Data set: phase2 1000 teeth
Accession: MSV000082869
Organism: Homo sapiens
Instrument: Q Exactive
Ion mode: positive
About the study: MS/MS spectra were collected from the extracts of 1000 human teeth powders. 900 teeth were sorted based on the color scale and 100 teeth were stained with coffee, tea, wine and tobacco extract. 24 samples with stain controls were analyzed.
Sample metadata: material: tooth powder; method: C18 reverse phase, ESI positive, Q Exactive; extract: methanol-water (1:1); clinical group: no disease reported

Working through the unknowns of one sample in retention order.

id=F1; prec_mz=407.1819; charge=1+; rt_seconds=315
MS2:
[133.0646, 100] C9H9O+
[407.1806, 75] C23H28NaO5+ precursor
[235.1310, 7] C12H20NaO3+ loss of C11H8O2
[339.1883, 2]
[85.0648, 2]
[224.1840, 2]
[197.7691, 1]
Ion formula probably C23H28NaO5+. Likely class: Benzene and substituted derivatives.

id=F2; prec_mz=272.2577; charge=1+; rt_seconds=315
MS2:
[272.2578, 100] C16H34NO2+ precursor
[255.2312, 87] C16H31O2+ loss of NH3
[254.2480, 32] C16H32NO+ loss of H2O
[95.0854, 30] C7H11+ loss of C9H23NO2
[81.0700, 24] C6H9+ loss of C10H25NO2
[192.9103, 21]
[109.1013, 12] C8H13+ loss of C8H21NO2
[123.1167, 9] C9H15+ loss of C7H19NO2
[84.9596, 9]
[248.9003, 8]
[110.1047, 8]
[83.0856, 8] C6H11+ loss of C10H23NO2
[195.1373, 7]
[218.1991, 7]
[M+H]+ of C16H33NO2; a weak lead is Myristoyl Ethanolamide, CCCCCCCCCCCCCC(=O)NCCO or something close to it. Likely class: Organonitrogen compounds.
Structure candidates for C16H33NO2 [M+H]+, most likely first: Myristoyl Ethanolamide, CCCCCCCCCCCCCC(=O)NCCO, p=0.62; N-(3-hydroxypropyl)tridecanamide, CCCCCCCCCCCCC(=O)NCCCO, p=0.08; none of these, p=0.30

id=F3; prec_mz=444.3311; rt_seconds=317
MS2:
[119.0855, 100] C9H11+
[352.2040, 60]
[91.0540, 46] C7H7+
[315.1808, 23] C16H27O6+ loss of C8H19N
[121.0649, 17] C8H9O+
[111.0435, 11] C6H7O2+
[89.0597, 9]
[133.0649, 9] C9H9O+
[120.0889, 8]
[165.0910, 8] C10H13O2+
[263.1260, 7]
[135.0801, 7] C9H11O+
[133.0853, 7]
[116.1067, 5]
[M+NH4]+ of C24H42O6; best candidate, uncertain: CC(C)(C)CC(C)(C)c1ccc(OCCOCCOCCOCCOCCO)cc1. Likely class: Benzene and substituted derivatives.
Structure candidates for C24H42O6 [M+NH4]+, most likely first: CC(C)(C)CC(C)(C)c1ccc(OCCOCCOCCOCCOCCO)cc1, p=0.64; none of these, p=0.36
